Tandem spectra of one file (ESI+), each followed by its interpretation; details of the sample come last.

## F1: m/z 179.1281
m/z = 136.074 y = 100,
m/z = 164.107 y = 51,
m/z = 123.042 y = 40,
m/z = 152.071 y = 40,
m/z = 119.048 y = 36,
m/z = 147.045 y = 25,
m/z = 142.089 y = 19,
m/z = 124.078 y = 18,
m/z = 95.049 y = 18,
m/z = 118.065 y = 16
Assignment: By mass alone: 118.065 C8H8N+. No formula scored well. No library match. RT 0.4 min.

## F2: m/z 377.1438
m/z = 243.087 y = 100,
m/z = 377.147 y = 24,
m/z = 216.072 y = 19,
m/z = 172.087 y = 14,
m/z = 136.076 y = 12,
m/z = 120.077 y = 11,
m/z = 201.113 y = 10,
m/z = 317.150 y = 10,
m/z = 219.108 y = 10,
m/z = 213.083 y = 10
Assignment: [M+H]+ of C17H20N4O6; best candidate, uncertain: Riboflavin, Cc1cc2nc3c(=O)[nH]c(=O)nc-3n(CC(O)C(O)C(O)CO)c2cc1C. RT 2.8 min.
Assigned peaks: m/z 377.147 C17H21N4O6+ precursor; m/z 243.087 C12H11N4O2+; m/z 219.108 C7H15N4O4+; m/z 216.072 C8H12N2O5+•; m/z 213.083 C4H13N4O6+; m/z 201.113 C11H13N4+; m/z 172.087 C10H10N3+; m/z 136.076 C8H10NO+; m/z 120.077 C3H10N3O2+
Possible structures for C17H20N4O6 [M+H]+ (probability): Riboflavin, Cc1cc2nc3c(=O)[nH]c(=O)nc-3n(CC(O)C(O)C(O)CO)c2cc1C (56%); Cc1ccc2c(nc3c(=O)[nH]c(=O)nc-3n2CC(O)C(O)C(O)CO)c1C (9%); none of these (35%)

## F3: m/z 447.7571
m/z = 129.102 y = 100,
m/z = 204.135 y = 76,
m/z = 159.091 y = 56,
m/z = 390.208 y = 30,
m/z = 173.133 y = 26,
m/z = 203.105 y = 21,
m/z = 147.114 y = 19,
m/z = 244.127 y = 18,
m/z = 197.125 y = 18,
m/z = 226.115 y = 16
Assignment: By mass alone: 159.091 C10H11N2+. Commonly read as 159.091 (tryptophan immonium), though other structures fit. No formula scored well. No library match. RT 3.6 min.

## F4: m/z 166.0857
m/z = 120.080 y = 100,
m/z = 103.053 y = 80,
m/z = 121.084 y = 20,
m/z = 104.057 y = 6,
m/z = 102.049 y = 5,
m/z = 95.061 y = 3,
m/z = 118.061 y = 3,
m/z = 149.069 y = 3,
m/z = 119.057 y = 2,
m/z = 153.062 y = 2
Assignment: [M+H]+ of C9H11NO2; best candidate, uncertain: Phenylalanine, NC(Cc1ccccc1)C(=O)O. Likely class: Carboxylic acids and derivatives. RT 0.4 min.
Assigned peaks: m/z 120.080 C8H10N+ (CH2O2 lost); m/z 103.053 C8H7+ (CH5NO2 lost)
Possible structures for C9H11NO2 [M+H]+ (probability): Phenylalanine, NC(Cc1ccccc1)C(=O)O (69%); none of these (31%)

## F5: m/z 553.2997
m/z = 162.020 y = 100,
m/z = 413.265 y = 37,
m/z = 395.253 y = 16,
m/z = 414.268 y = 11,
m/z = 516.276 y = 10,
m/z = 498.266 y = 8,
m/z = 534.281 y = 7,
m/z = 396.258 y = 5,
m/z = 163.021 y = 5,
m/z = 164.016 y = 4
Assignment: Best ion formula, uncertain: C29H45O10+. A better scan would help confirm this. Much of the strong signal is not assigned to this ion. RT 4.3 min.

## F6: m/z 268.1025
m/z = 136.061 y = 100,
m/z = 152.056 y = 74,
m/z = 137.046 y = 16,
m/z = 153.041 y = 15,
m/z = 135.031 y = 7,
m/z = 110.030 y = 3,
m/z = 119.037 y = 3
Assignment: Likely Adenosine, Nc1ncnc2c1ncn2C1OC(CO)C(O)C1O or a close isomer (C10H13N5O4, [M+H]+). RT 0.4 min.
Assigned peaks: m/z 153.041 C5H5N4O2+; m/z 152.056 C5H6N5O+; m/z 136.061 C5H6N5+
Possible structures for C10H13N5O4 [M+H]+ (probability): Adenosine, Nc1ncnc2c1ncn2C1OC(CO)C(O)C1O (40%); none of these (60%)

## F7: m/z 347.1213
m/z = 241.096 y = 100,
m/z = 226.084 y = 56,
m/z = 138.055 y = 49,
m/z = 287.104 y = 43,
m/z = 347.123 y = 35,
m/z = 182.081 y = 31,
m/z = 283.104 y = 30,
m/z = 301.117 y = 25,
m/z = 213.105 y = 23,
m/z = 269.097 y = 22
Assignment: C17H19N2O6+; most likely C17H18N2O6 as [M+H]+. No structure assigned. A better scan would help confirm this. RT 2.9 min.
Assigned peaks: m/z 347.123 C17H19N2O6+ precursor; m/z 301.117 C16H17N2O4+ (CH2O2 lost); m/z 283.104 C13H17NO6+•; m/z 241.096 C14H13N2O2+; m/z 226.084 C11H14O5+•; m/z 182.081 C9H12NO3+; m/z 138.055 C7H8NO2+

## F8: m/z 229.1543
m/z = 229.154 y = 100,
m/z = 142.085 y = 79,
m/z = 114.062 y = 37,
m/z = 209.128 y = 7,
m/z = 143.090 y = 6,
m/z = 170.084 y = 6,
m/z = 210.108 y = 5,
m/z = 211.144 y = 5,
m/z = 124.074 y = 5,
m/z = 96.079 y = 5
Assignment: C11H21N2O3+; most likely C11H20N2O3 as [M+H]+. No structure assigned. Likely class: Carboxylic acids and derivatives. RT 0.4 min.
Assigned peaks: m/z 229.154 C11H21N2O3+ precursor; m/z 211.144 C11H19N2O2+ (H2O lost); m/z 142.085 C7H12NO2+ (C4H9NO lost); m/z 124.074 C7H10NO+; m/z 96.079 C6H10N+

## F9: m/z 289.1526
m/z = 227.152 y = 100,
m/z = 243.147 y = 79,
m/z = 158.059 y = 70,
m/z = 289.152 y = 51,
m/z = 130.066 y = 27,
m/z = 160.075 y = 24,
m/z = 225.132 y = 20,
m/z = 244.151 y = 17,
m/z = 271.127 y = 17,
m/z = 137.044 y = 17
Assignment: Best ion formula, uncertain: C16H21N2O3+. RT 3.2 min.

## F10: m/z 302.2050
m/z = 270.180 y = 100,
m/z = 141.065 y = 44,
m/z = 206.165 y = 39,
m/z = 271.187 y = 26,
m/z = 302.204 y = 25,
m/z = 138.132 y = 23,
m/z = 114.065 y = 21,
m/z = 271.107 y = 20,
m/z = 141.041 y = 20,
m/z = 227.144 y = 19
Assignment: Neutral losses: CH4O to 270.180. By mass alone: 114.065 C4H8N3O+. No formula scored well. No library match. RT 3.2 min.

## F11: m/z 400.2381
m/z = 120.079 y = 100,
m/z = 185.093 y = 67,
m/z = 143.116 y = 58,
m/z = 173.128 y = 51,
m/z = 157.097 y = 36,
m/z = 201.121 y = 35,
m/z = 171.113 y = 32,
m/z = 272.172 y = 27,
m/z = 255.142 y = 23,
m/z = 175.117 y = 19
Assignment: No formula scored well. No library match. RT 3.6 min.

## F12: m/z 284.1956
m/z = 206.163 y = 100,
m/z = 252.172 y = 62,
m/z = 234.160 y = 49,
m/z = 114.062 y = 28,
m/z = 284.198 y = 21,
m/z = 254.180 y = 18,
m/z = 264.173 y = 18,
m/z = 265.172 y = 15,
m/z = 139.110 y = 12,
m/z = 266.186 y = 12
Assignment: Neutral losses: H2O to 266.186. No formula scored well. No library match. RT 3.7 min.

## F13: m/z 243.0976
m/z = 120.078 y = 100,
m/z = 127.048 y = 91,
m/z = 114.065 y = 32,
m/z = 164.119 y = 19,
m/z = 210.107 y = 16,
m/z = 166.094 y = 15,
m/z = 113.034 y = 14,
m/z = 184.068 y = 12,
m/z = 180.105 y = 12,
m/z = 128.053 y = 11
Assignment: Best ion formula, uncertain: C10H15N2O5+. A better scan would help confirm this. RT 0.5 min.

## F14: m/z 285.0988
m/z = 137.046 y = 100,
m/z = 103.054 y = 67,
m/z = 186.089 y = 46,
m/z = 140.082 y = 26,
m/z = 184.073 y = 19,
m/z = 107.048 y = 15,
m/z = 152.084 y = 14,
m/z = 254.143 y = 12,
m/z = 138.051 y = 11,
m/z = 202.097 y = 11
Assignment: C14H13N4O3+; most likely C14H12N4O3 as [M+H]+. No structure assigned. A better scan would help confirm this. RT 2.8 min.
Assigned peaks: m/z 202.097 C11H12N3O+ (C3HNO2 lost); m/z 186.089 C10H10N4+•; m/z 184.073 C10H8N4+•; m/z 137.046 C5H5N4O+; m/z 107.048 C7H7O+; m/z 103.054 C8H7+

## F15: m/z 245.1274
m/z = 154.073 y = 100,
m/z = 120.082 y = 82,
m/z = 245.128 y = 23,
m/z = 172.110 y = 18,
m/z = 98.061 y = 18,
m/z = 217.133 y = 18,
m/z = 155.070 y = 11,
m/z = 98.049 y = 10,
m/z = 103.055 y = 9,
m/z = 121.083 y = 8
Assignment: C14H17N2O2+; most likely C14H16N2O2 as [M+H]+. No structure assigned. RT 3.1 min.

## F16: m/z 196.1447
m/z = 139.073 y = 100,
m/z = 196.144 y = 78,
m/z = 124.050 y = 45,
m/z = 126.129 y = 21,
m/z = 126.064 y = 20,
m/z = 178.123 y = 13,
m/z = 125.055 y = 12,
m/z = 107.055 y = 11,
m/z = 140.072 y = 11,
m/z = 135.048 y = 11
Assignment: C10H18N3O+; most likely C10H17N3O as [M+H]+. No structure assigned. A better scan would help confirm this. RT 3.4 min.
Assigned peaks: m/z 196.144 C10H18N3O+ precursor; m/z 139.073 C6H9N3O+•; m/z 124.050 C5H6N3O+ (C5H12 lost)
Possible structures for C10H17N3O [M+H]+ (probability): CCCCCC=C1C(=O)NC(=N)N1C (in silico) (14%); 4-[[methyl(pentyl)amino]methylidene]-1H-imidazol-5-one, CCCCCN(C)C=C1N=CNC1=O (5%); 2-amino-4-methyl-5-(3-methylbutyl)-1H-pyrimidin-6-one, Cc1nc(N)[nH]c(=O)c1CCC(C)C (3%); none of these (78%)

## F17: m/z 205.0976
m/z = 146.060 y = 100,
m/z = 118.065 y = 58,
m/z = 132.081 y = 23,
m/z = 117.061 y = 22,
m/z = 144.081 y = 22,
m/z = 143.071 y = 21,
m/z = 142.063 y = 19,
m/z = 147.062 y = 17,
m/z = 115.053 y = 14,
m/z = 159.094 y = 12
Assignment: C11H13N2O2+; most likely C11H12N2O2 as [M+H]+. No structure assigned. A better scan would help confirm this. RT 0.7 min.
Assigned peaks: m/z 146.060 C9H8NO+ (C2H5NO lost); m/z 144.081 C10H10N+ (CH3NO2 lost); m/z 132.081 C9H10N+ (C2H3NO2 lost); m/z 118.065 C8H8N+ (C3H5NO2 lost); m/z 115.053 C9H7+ (C2H6N2O2 lost)
Possible structures for C11H12N2O2 [M+H]+ (probability): Tryptophan, NC(Cc1c[nH]c2ccccc12)C(=O)O (18%); none of these (82%)

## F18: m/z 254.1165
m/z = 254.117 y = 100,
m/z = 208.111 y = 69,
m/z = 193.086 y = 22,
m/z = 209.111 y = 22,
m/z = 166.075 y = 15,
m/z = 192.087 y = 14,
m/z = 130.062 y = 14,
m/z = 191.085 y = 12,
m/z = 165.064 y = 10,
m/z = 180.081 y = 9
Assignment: C16H16NO2+; most likely C16H15NO2 as [M+H]+. No structure assigned. RT 2.1 min.
Assigned peaks: m/z 254.117 C16H16NO2+ precursor; m/z 208.111 C15H14N+ (CH2O2 lost); m/z 193.086 C14H11N+•; m/z 191.085 C15H11+ (CH5NO2 lost); m/z 180.081 C13H10N+ (C3H6O2 lost)

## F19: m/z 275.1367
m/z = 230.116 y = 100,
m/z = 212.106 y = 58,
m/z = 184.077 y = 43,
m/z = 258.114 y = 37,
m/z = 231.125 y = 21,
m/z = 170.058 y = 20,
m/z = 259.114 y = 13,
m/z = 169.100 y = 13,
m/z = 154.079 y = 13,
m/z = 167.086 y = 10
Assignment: Neutral losses: CH3NO to 230.116. By mass alone: 169.100 C13H13+. No formula scored well. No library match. RT 2.4 min.

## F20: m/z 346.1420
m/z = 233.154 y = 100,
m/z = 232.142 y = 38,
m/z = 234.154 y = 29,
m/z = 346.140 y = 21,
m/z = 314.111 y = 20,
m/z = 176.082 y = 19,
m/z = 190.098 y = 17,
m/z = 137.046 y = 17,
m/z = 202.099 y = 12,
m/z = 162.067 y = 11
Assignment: No formula scored well. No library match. RT 3.8 min.

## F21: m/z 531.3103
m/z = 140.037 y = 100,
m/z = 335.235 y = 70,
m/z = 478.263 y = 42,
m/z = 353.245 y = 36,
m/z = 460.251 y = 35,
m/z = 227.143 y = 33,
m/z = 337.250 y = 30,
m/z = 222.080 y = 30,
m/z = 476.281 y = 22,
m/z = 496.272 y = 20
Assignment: Best ion formula, uncertain: C26H47N2O7S+. Likely class: Steroids and steroid derivatives. RT 4.0 min.
Assigned peaks: m/z 496.272 C26H42NO6S+ (H2O + NH3 lost); m/z 478.263 C26H40NO5S+ (2 H2O + NH3 lost); m/z 460.251 C26H38NO4S+ (H9NO3 lost); m/z 227.143 C16H19O+; m/z 222.080 C8H16NO4S+; m/z 140.037 C3H10NO3S+
Possible structures for C26H43NO7S [M+NH4]+ (probability): 7-oxo-taurodeoxycholate, CC(CCC(=O)NCCS(=O)(=O)O)C1CCC2C3C(=O)CC4CC(O)CCC4(C)C3CC(O)C12C (7%); CC(CCC(=O)NCCS(=O)(=O)O)C1CCC2C3C(O)CC4CC(=O)CCC4(C)C3CC(O)C12C (3%); none of these (90%)

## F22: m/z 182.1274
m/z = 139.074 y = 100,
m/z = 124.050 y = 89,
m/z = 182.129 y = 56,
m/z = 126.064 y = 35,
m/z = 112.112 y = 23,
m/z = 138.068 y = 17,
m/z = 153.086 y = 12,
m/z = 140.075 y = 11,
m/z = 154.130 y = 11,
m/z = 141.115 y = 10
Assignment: Best ion formula, uncertain: C9H16N3O+. This spectrum alone may not be enough to confirm it. RT 2.8 min.
Assigned peaks: m/z 182.129 C9H16N3O+ precursor; m/z 139.074 C6H9N3O+•; m/z 124.050 C5H6N3O+ (C4H10 lost); m/z 112.112 C7H14N+ (C2H2N2O lost)

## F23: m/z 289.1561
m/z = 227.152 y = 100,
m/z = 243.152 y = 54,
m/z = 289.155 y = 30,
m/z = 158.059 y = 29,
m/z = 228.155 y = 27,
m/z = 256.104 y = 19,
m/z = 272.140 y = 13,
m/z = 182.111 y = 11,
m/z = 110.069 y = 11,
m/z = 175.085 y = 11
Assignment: Best ion formula, uncertain: C16H21N2O3+. A better scan would help confirm this. RT 3.1 min.

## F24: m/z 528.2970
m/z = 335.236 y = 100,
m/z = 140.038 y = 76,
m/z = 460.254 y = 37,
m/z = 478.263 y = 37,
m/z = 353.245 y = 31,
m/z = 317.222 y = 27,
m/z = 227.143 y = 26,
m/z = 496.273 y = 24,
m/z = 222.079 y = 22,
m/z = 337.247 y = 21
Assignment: C27H46NO7S+; most likely C27H45NO7S as [M+H]+. No structure assigned. Likely class: Steroids and steroid derivatives. RT 4.0 min.
Assigned peaks: m/z 496.273 C26H42NO6S+ (CH4O lost); m/z 478.263 C26H40NO5S+ (CH6O2 lost); m/z 353.245 C24H33O2+; m/z 335.236 C24H31O+; m/z 227.143 C16H19O+; m/z 222.079 C8H16NO4S+; m/z 140.038 C3H10NO3S+
Possible structures for C27H45NO7S [M+H]+ (probability): CC(CCC(=O)NCCCS(=O)(=O)O)C1CCC2C3C(=O)CC4CC(O)CCC4(C)C3CC(O)C12C (in silico) (13%); COC1CCC2(C)C(CC(=O)C3C2CC(O)C2(C)C(C(C)CCC(=O)NCCS(=O)(=O)O)CCC32)C1 (in silico) (4%); none of these (83%)

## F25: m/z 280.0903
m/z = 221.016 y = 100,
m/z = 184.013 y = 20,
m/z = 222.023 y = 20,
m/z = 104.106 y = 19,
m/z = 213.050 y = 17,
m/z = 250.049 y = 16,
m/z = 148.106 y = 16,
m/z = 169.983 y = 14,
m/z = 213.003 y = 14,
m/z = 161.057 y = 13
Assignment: [M+Na]+ of C8H20NO6P; best candidate, uncertain: Glycero-3-phosphocholine, C[N+](C)(C)CCOP(=O)([O-])OCC(O)CO. A better scan would help confirm this. RT 0.3 min.
Assigned peaks: m/z 221.016 C5H11NaO6P+ (C3H9N lost); m/z 104.106 C5H14NO+
Possible structures for C8H20NO6P [M+Na]+ (probability): Glycero-3-phosphocholine, C[N+](C)(C)CCOP(=O)([O-])OCC(O)CO (54%); beta-glycerylphosphocholine, C[N+](C)(C)CCOP(=O)([O-])OC(CO)CO (12%); none of these (34%)

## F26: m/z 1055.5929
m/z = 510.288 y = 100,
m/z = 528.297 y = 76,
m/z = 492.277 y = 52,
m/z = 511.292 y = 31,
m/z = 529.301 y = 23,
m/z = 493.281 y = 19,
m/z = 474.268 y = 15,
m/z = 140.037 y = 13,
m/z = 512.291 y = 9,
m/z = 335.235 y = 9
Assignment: Best ion formula, uncertain: C54H91N2O14S2+. RT 4.1 min.
Assigned peaks: m/z 140.037 C3H10NO3S+

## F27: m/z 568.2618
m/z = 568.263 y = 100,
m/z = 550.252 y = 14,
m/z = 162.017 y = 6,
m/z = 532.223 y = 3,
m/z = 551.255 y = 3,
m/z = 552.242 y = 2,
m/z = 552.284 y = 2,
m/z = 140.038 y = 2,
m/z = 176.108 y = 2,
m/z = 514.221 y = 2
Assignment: Neutral losses: H2O to 550.252. No formula scored well. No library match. RT 4.4 min.

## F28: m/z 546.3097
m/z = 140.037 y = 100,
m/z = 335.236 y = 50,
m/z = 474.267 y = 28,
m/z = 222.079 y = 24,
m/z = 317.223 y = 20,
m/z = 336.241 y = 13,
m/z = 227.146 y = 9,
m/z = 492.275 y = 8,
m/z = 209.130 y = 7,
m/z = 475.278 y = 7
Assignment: Best ion formula, uncertain: C27H48NO8S+. Likely class: Steroids and steroid derivatives. RT 3.6 min.
Assigned peaks: m/z 492.275 C27H42NO5S+ (3 H2O lost); m/z 474.267 C27H40NO4S+ (H8O4 lost); m/z 335.236 C24H31O+; m/z 317.223 C24H29+; m/z 227.146 C13H23OS+; m/z 222.079 C8H16NO4S+; m/z 140.037 C3H10NO3S+

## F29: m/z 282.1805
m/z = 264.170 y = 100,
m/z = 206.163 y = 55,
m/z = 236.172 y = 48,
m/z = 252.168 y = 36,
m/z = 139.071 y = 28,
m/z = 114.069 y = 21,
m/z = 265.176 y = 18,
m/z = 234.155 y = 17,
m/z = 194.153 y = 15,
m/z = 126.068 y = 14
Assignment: Best ion formula, uncertain: C14H24N3O3+. RT 3.8 min.
Assigned peaks: m/z 264.170 C14H22N3O2+ (H2O lost); m/z 252.168 C13H22N3O2+ (CH2O lost); m/z 206.163 C12H20N3+ (C2H4O3 lost); m/z 194.153 C12H20NO+ (C2H4N2O2 lost)

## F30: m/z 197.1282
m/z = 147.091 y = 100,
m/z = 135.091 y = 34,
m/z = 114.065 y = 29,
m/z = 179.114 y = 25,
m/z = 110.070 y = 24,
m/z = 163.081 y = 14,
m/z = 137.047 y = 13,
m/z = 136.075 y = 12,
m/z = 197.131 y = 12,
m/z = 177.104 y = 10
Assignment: C10H17N2O2+; most likely C10H16N2O2 as [M+H]+. No structure assigned. RT 0.5 min.
Assigned peaks: m/z 147.091 C9H11N2+ (CH6O2 lost); m/z 137.047 C7H7NO2+•; m/z 136.075 C8H10NO+ (C2H7NO lost); m/z 135.091 C8H11N2+ (C2H6O2 lost)

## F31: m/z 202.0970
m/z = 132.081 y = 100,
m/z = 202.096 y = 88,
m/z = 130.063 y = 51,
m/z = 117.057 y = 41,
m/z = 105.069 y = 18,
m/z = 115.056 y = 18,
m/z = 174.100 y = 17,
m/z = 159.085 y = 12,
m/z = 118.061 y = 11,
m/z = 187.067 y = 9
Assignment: Best ion formula, uncertain: C11H12N3O+. A better scan would help confirm this. RT 2.5 min.
Assigned peaks: m/z 202.096 C11H12N3O+ precursor; m/z 132.081 C9H10N+ (C2H2N2O lost); m/z 117.057 C8H7N+•; m/z 105.069 C8H9+ (C3H3N3O lost)

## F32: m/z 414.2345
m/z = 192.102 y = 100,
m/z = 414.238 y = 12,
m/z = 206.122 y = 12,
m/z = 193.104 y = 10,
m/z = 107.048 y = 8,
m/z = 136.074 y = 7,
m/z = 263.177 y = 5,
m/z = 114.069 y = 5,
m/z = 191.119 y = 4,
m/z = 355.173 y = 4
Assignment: Best ion formula, uncertain: C23H32N3O4+. A better scan would help confirm this. RT 2.7 min.
Assigned peaks: m/z 414.238 C23H32N3O4+ precursor; m/z 263.177 C20H23+; m/z 192.102 C11H14NO2+

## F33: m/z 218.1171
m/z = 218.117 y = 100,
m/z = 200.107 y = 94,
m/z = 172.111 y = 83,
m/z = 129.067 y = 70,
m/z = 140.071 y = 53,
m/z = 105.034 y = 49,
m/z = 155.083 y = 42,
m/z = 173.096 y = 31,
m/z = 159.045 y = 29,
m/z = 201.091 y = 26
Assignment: C13H16NO2+; most likely C13H15NO2 as [M+H]+. No structure assigned. RT 3.7 min.
Assigned peaks: m/z 218.117 C13H16NO2+ precursor; m/z 201.091 C13H13O2+ (NH3 lost); m/z 200.107 C13H14NO+ (H2O lost); m/z 173.096 C12H13O+ (CH3NO lost); m/z 172.111 C12H14N+ (CH2O2 lost); m/z 140.071 C7H10NO2+ (C6H6 lost); m/z 105.034 C7H5O+
Possible structures for C13H15NO2 [M+H]+ (probability): O=C1C(O)C(c2ccccc2)C2CCCN12 (15%); O=C1C=C2C=CC3CC2C2(CCCCN32)O1 (4%); O=C1C=C2C3C=CCC2(O1)C1CCCCN31 (3%); none of these (78%)

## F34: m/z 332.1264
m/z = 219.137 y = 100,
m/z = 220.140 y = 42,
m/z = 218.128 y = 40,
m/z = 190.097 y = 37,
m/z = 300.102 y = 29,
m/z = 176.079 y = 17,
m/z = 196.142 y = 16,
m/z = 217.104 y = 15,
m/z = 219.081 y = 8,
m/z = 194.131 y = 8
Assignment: Tentative formulas, best first: C13H22N3O5S+ 0.12. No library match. RT 3.4 min.

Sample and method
Source given for the study: animalia
Instrument: maXis
Preparation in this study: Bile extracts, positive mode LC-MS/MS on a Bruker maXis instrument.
Method: positive mode LC-MS/MS, maXis
Material: bile
Title: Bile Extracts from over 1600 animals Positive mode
Keywords: Bile Acids, Animals, Bile Salts
